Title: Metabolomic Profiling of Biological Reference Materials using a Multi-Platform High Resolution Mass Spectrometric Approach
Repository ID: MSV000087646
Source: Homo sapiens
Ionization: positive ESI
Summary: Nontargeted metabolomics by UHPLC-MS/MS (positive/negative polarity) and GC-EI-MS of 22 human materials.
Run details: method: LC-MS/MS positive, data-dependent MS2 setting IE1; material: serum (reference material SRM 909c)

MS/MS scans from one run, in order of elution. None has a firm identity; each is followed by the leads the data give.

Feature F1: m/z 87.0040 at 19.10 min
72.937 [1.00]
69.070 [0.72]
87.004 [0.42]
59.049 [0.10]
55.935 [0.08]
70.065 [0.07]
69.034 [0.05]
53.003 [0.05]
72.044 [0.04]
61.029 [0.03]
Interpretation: No formula scored well. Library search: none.

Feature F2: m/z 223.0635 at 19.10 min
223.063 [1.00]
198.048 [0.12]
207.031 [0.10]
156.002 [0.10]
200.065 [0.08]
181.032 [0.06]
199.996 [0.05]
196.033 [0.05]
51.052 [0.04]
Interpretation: Reads as siloxane background ion. This scan alone may not settle the call. Confidence 0.93.

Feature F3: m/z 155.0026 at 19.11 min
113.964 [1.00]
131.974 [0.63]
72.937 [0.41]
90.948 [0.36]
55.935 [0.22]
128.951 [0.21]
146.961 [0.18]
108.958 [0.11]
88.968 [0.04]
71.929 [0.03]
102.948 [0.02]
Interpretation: Reads as inorganic or metal-containing ion. Confidence 0.80.

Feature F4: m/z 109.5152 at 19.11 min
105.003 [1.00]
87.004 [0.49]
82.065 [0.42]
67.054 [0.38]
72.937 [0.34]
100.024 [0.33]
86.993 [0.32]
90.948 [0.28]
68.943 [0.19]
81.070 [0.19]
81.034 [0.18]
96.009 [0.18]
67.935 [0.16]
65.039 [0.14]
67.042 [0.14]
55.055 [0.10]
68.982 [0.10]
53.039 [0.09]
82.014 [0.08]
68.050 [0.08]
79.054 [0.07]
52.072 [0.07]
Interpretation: No formula scored well. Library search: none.

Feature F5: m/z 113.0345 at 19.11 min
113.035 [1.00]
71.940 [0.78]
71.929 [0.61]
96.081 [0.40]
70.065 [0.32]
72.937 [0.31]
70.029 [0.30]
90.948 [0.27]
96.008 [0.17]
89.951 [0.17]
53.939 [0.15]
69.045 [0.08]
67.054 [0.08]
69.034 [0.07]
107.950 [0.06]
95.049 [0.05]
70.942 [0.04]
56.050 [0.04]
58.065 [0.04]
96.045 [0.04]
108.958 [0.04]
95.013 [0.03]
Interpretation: Ion formula probably C4H5N2O2+. Much of the strong signal is not assigned to this ion.

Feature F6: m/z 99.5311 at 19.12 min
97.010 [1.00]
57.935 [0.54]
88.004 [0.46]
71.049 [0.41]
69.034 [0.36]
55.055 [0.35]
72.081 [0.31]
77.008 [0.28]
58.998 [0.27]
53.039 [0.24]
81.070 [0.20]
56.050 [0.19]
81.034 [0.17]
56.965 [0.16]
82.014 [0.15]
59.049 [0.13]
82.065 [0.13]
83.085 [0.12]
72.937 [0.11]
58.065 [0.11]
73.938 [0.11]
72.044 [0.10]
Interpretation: No formula scored well. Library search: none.

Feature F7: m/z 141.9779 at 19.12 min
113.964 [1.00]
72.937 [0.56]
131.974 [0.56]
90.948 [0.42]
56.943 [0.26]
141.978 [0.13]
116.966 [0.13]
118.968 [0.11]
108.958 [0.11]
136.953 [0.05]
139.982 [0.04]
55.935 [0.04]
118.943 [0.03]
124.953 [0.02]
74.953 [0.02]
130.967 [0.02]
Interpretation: Reads as inorganic or metal-containing ion. Confidence 0.80.

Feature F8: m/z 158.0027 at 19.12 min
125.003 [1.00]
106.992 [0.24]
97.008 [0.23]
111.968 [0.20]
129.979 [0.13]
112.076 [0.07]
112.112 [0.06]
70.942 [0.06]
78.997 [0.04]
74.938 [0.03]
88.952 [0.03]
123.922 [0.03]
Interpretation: No formula scored well. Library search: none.
